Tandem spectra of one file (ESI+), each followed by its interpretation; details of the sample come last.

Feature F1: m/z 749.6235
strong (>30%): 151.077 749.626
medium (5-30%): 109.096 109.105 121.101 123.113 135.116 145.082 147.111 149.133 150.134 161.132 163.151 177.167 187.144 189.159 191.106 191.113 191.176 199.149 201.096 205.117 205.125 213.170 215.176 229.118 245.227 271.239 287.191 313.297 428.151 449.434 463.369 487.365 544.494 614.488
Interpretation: Best ion formula, uncertain: C53H81O2+. A better scan would help confirm this. Retention time: 328 s. Energy setting: 20.

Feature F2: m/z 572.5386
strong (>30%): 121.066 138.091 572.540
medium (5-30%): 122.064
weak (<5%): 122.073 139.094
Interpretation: Best ion formula, uncertain: C38H70NO2+. A better scan would help confirm this. Retention time: 332 s. Energy setting: 20.

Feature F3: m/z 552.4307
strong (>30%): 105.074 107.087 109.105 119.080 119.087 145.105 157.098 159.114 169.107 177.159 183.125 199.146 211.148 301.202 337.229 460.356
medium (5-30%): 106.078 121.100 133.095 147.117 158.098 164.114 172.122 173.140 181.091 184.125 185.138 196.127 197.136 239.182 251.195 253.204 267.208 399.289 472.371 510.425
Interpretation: Low-mass fragments fit 147.117 C11H15+. Retention time: 330 s. Energy setting: 20.

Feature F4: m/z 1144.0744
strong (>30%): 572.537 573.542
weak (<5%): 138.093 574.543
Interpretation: Best ion formula, uncertain: C76H139N2O4+. Much of the strong signal is not assigned to this ion. Retention time: 330 s. Energy setting: 20.

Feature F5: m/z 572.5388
strong (>30%): 121.066 [C8H9O+] 138.092 [C8H12NO+] 572.539 [C38H70NO2+ (precursor)]
medium (5-30%): 122.069
weak (<5%): 139.095
Interpretation: Likely N-[2-(4-hydroxyphenyl)ethyl]triacontanamide, CCCCCCCCCCCCCCCCCCCCCCCCCCCCCC(=O)NCCc1ccc(O)cc1 or a close isomer (C38H69NO2, [M+H]+). Retention time: 327 s. Energy setting: 20.
Structure candidates for C38H69NO2 [M+H]+, most likely first: N-[2-(4-hydroxyphenyl)ethyl]triacontanamide, CCCCCCCCCCCCCCCCCCCCCCCCCCCCCC(=O)NCCc1ccc(O)cc1: 0.21 | something else: 0.79

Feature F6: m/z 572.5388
strong (>30%): 121.065 [C8H9O+] 138.092 [C8H12NO+] 572.541 [C38H70NO2+ (precursor)]
medium (5-30%): 122.069
weak (<5%): 139.097
Interpretation: Likely N-[2-(4-hydroxyphenyl)ethyl]triacontanamide, CCCCCCCCCCCCCCCCCCCCCCCCCCCCCC(=O)NCCc1ccc(O)cc1 or a close isomer (C38H69NO2, [M+H]+). Retention time: 329 s. Energy setting: 20.
Structure candidates for C38H69NO2 [M+H]+, most likely first: N-[2-(4-hydroxyphenyl)ethyl]triacontanamide, CCCCCCCCCCCCCCCCCCCCCCCCCCCCCC(=O)NCCc1ccc(O)cc1: 0.21 | something else: 0.79

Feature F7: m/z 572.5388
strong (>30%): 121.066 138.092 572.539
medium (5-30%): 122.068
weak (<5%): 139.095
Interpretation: Best ion formula, uncertain: C38H70NO2+. A better scan would help confirm this. Retention time: 330 s. Energy setting: 20.

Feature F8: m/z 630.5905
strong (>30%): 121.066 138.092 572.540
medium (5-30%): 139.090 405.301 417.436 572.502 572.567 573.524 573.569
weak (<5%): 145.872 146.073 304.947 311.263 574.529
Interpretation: Likely inorganic or metal-containing ion. A better scan would help confirm this. Retention time: 329 s. Energy setting: 20.

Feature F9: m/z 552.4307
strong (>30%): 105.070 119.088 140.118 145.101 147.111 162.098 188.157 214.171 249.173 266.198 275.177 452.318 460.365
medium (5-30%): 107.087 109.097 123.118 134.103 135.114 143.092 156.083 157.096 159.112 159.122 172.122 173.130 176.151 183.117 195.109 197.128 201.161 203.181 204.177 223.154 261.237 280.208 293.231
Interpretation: Low-mass fragments fit 145.101 C11H13+, 140.118 C7H14N3+, 105.070 C8H9+. Retention time: 329 s. Energy setting: 20.

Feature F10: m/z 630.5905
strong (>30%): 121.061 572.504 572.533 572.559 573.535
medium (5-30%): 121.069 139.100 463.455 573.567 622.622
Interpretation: Likely inorganic or metal-containing ion. Retention time: 330 s. Energy setting: 20.

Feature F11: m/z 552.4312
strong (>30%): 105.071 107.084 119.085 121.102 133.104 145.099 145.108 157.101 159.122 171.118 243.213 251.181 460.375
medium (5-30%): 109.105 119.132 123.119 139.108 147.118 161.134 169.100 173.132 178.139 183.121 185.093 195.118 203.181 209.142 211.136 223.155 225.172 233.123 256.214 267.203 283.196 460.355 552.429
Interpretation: Low-mass fragments fit 173.132 C13H17+, 157.101 C12H13+. Retention time: 327 s. Energy setting: 20.

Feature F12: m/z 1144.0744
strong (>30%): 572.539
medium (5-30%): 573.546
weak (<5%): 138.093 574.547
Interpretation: Best ion formula, uncertain: C76H139N2O4+. Much of the strong signal is not assigned to this ion. Retention time: 329 s. Energy setting: 20.

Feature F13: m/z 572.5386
strong (>30%): 121.066 [C8H9O+] 138.091 [C8H12NO+] 572.537 [C38H70NO2+ (precursor)]
medium (5-30%): 122.070
weak (<5%): 139.098
Interpretation: Likely N-[2-(4-hydroxyphenyl)ethyl]triacontanamide, CCCCCCCCCCCCCCCCCCCCCCCCCCCCCC(=O)NCCc1ccc(O)cc1 or a close isomer (C38H69NO2, [M+H]+). Class: Phenols. Retention time: 331 s. Energy setting: 20.
Structure candidates for C38H69NO2 [M+H]+, most likely first: N-[2-(4-hydroxyphenyl)ethyl]triacontanamide, CCCCCCCCCCCCCCCCCCCCCCCCCCCCCC(=O)NCCc1ccc(O)cc1: 0.21 | something else: 0.79

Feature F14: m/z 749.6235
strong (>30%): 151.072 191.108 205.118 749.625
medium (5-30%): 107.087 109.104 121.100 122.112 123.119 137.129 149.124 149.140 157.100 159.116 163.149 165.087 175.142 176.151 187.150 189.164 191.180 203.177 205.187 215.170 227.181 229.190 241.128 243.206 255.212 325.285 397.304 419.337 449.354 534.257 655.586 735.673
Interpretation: Best ion formula, uncertain: C53H81O2+. A better scan would help confirm this. Retention time: 327 s. Energy setting: 20.

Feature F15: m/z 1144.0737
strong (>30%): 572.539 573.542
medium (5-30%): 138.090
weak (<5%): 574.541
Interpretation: Best ion formula, uncertain: C76H139N2O4+. Much of the strong signal is not assigned to this ion. Retention time: 327 s. Energy setting: 20.

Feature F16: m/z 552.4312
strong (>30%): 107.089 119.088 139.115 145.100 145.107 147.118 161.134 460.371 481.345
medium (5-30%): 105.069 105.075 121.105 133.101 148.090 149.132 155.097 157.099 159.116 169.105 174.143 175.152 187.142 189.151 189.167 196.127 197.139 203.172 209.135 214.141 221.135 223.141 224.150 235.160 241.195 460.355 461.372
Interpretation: Low-mass fragments fit 149.132 C11H17+, 133.101 C10H13+, 105.069 C8H9+. Retention time: 328 s. Energy setting: 20.

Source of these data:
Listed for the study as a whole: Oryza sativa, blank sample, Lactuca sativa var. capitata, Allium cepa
Instrument: Waters Xevo G2 Q-Tof
This injection: cultivar: White star; growth med: soil (promix and vermiculite); organism: Allium fistulosum; tissue: leaf, stem
Project: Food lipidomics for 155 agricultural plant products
